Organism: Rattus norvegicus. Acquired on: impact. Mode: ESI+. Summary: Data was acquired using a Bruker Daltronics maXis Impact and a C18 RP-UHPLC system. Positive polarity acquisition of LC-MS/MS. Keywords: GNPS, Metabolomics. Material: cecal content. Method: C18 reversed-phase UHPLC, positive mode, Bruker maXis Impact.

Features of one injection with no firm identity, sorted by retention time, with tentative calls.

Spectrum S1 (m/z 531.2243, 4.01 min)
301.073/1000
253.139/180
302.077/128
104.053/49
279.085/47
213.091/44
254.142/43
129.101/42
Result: Formula candidates: C24H36N4NaO6S+, score 0.13. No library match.

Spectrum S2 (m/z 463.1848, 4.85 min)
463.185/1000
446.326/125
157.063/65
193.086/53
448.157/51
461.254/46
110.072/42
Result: The ion is C24H28N2NaO6+. Another ion of the same compound would help confirm this.

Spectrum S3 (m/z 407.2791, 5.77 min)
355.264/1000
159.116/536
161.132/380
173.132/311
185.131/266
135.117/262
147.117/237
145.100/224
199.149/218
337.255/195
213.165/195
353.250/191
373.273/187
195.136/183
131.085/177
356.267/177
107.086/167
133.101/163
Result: The ion is C24H39O5+.

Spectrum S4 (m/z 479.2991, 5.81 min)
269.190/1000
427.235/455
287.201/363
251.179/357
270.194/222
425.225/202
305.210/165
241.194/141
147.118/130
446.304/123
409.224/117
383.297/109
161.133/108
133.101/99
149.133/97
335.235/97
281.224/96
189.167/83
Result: Ion C27H43O7+, likely [M+H]+ of C27H42O7; structure open. This scan alone may not settle the call. Estimated probability 0.79.
Annotated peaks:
- 133.101 C10H13+
- 149.133 C11H17+
- 241.194 C18H25+
- 251.179 C19H23+
- 269.190 C19H25O+
- 287.201 C19H27O2+
- 305.210 C19H29O3+
- 335.235 C24H31O+

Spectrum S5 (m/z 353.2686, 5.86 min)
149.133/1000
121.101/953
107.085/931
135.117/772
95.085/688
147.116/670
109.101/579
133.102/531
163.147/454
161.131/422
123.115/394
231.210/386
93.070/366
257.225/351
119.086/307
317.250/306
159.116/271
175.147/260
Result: Ion C21H37O4+, likely [M+H]+ of C21H36O4; structure open. Estimated probability 0.85.
Annotated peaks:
- 93.070 C7H9+
- 95.085 C7H11+
- 107.085 C8H11+
- 109.101 C8H13+
- 119.086 C9H11+
- 121.101 C9H13+
- 133.102 C10H13+
- 135.117 C10H15+
- 147.116 C11H15+
- 149.133 C11H17+
- 159.116 C12H15+
- 161.131 C12H17+
- 163.147 C12H19+
- 175.147 C13H19+
- 231.210 C17H27+
- 257.225 C19H29+ (loss of C2H8O4)

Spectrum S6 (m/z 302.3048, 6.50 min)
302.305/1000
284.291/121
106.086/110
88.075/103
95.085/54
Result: The ion is C18H40NO2+. Estimated probability 1.00.
Annotated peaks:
- 88.075 C4H10NO+
- 95.085 C7H11+
- 106.086 C4H12NO2+
- 302.305 C18H40NO2+ precursor
Structure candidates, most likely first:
- stearic acid, CCCCCCCCCCCCCCCCCC(=O)O as [M+NH4]+ (30%)
- 2,2'-(Tetradecylimino)diethanol, CCCCCCCCCCCCCCN(CCO)CCO as [M+H]+ (9%)
- something else (61%)

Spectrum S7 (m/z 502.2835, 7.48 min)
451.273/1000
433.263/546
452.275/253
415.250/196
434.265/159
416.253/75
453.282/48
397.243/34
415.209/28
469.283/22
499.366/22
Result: Formula candidates: C25H44NO7S+, score 0.30. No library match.

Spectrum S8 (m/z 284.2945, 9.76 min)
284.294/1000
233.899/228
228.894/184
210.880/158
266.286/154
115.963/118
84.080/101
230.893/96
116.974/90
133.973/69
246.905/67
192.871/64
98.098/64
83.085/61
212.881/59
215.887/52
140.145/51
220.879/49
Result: Ion C18H38NO+, likely [M+H]+ of C18H37NO; structure open.

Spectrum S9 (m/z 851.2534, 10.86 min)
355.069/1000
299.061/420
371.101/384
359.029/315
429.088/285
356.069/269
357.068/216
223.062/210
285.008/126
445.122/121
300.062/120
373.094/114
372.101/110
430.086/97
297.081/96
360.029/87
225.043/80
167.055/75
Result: Likely siloxane background ion. Estimated probability 0.95.
